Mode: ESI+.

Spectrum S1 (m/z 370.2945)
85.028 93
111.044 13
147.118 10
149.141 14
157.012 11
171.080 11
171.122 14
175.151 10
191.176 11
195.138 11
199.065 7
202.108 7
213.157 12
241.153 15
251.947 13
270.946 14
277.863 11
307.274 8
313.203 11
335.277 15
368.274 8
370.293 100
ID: Fragments with one fitting formula: 149.141 C5H17N4O+, 111.044 C6H7O2+, 85.028 C4H5O2+. Candidate ion formulas, none certain: C21H40NO4+ (score 0.23, explains 35%). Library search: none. RT 6.9 min.

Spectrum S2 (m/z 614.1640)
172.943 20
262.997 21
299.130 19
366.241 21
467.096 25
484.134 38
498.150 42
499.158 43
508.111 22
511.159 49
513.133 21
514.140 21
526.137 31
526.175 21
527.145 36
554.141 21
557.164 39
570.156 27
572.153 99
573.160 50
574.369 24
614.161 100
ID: Losses from the precursor: C2H2O to 572.153, C2H4O2 to 554.141. No formula scored well. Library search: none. RT 6.9 min.

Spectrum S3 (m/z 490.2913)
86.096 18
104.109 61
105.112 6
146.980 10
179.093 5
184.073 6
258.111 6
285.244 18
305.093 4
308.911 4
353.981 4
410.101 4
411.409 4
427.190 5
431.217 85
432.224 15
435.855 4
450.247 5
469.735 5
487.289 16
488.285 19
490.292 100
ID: Losses from the precursor: C3H9N to 431.217. A weak lead: LPC 14:0, C22H46NO7P, [M+Na]+. RT 6.9 min.

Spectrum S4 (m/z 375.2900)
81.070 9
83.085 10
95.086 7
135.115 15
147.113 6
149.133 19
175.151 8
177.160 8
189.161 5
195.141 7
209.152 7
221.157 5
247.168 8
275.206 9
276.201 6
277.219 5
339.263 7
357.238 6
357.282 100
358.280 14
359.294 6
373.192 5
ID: Ion formula C24H39O3+; adduct and structure open. RT 6.9 min.

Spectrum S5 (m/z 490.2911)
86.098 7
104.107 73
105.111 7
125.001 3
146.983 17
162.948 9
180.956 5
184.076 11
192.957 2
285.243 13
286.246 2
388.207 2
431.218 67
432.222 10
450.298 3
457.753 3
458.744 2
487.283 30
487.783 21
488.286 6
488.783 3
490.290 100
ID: Losses from the precursor: C3H9N to 431.218. A weak lead: LPC 14:0, C22H46NO7P, [M+Na]+. RT 7.0 min.

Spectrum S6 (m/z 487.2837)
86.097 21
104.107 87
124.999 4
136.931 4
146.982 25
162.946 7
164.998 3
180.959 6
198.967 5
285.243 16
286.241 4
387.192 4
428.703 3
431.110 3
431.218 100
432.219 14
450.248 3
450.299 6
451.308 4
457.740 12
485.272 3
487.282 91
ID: Fragments with one fitting formula: 104.107 C5H14NO+, 86.097 C5H12N+. No formula scored well. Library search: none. RT 7.0 min.

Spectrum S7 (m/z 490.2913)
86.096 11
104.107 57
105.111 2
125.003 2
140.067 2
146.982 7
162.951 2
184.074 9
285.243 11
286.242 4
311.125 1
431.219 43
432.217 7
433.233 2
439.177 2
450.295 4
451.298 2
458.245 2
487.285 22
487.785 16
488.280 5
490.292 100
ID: Losses from the precursor: C3H9N to 431.219. A weak lead: LPC 14:0, C22H46NO7P, [M+Na]+. RT 7.0 min.

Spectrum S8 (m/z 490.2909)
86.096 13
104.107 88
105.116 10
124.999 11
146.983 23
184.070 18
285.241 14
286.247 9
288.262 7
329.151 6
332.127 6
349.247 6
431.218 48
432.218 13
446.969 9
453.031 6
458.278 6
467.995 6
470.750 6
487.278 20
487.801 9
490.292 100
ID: Losses from the precursor: C3H9N to 431.218. A weak lead: LPC 14:0, C22H46NO7P, [M+Na]+. RT 7.0 min.

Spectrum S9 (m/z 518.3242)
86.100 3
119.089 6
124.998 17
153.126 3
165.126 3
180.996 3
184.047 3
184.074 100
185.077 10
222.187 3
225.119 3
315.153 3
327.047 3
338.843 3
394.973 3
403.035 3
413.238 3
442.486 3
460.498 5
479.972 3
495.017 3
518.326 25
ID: A weak lead: LPC 18:3, C26H48NO7P, [M+H]+. A better scan would help confirm this. RT 7.0 min.

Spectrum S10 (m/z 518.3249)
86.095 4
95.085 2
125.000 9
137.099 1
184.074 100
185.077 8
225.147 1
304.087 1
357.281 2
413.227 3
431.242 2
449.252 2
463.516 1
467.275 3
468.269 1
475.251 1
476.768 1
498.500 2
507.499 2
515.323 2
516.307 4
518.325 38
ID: A weak lead: LPC 18:3, C26H48NO7P, [M+H]+. A better scan would help confirm this. RT 7.1 min.

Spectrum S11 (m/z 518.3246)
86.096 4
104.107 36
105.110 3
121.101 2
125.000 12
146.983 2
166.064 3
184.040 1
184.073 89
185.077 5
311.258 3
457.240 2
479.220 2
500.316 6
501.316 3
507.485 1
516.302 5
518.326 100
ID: Likely formula C26H48NO7P ([M+H]+, ion C26H49NO7P+). Likely class: Glycerophospholipids. RT 7.1 min.

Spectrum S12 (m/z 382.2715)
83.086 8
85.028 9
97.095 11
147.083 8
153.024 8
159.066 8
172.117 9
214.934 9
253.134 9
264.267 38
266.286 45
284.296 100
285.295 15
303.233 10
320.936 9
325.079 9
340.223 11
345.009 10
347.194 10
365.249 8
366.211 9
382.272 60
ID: Ion formula probably C18H41NO5P+. RT 7.1 min.

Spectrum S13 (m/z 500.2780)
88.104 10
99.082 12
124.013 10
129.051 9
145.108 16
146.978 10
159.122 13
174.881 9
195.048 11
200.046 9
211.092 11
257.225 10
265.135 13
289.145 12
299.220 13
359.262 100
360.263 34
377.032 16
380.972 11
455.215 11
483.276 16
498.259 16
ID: Ion formula probably C25H43NO7P+. A better scan would help confirm this. RT 7.1 min.

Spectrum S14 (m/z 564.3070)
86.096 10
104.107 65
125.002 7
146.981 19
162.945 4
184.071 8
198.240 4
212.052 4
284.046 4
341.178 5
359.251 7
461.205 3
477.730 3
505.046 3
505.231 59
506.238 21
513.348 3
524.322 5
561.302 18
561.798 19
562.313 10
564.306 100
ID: A weak lead: LPC 20:5, C28H48NO7P, [M+Na]+. RT 7.1 min.

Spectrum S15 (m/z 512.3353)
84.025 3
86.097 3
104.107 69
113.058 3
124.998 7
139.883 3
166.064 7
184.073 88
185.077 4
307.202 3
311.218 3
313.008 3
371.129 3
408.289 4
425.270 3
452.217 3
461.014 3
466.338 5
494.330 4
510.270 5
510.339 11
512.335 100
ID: A weak lead: LPC 16:0;O, C24H50NO8P, [M+H]+. RT 7.1 min.

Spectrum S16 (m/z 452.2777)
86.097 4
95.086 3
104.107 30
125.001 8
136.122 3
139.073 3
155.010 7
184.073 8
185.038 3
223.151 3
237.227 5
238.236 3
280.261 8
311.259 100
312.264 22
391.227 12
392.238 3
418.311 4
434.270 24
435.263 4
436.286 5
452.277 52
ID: Losses from the precursor: C2H8NO4P to 311.259. Ion formula C21H43NO7P+; adduct and structure open. A better scan would help confirm this. RT 7.2 min.

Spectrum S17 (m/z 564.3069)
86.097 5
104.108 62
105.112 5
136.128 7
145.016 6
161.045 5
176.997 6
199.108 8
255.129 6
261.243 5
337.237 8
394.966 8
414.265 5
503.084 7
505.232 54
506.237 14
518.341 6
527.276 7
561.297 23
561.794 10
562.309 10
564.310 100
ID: Probably LPC 20:5, C28H48NO7P, as [M+Na]+. RT 7.2 min.

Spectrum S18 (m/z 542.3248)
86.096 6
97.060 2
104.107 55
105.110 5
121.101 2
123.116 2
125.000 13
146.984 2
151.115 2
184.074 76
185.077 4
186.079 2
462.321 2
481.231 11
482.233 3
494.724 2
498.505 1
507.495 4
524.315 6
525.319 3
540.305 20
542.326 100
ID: Probably LPC 20:5, C28H48NO7P, as [M+H]+. RT 7.2 min.

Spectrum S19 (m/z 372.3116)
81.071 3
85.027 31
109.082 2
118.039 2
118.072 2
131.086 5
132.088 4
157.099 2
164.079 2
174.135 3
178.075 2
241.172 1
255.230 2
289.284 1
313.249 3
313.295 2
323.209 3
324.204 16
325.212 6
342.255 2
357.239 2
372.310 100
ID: Ion formula probably C21H42NO4+. RT 7.3 min.

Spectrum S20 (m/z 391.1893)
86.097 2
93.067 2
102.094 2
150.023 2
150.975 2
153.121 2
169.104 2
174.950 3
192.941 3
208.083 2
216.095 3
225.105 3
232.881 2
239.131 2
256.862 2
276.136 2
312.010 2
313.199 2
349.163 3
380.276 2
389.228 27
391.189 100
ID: Ion formula C23H28NaO4+; adduct and structure open. Another ion of the same compound would help confirm this. RT 7.3 min.

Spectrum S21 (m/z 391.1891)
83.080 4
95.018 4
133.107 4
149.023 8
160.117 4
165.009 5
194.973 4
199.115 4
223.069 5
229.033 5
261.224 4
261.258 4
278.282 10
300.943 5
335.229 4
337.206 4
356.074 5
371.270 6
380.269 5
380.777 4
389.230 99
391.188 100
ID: Ion formula C23H28NaO4+; adduct and structure open. Another ion of the same compound would help confirm this. RT 7.3 min.

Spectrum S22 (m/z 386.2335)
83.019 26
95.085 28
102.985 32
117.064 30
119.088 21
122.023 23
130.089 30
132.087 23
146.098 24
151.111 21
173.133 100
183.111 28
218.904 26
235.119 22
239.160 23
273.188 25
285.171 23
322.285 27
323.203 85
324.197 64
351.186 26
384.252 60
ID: Ion formula probably C23H32NO4+. RT 7.3 min.

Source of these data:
Species: Homo sapiens
MS platform: maXis 4G
Preparation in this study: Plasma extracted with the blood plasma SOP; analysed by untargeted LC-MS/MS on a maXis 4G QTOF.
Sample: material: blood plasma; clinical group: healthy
Project: Nobel twin study blood plasma
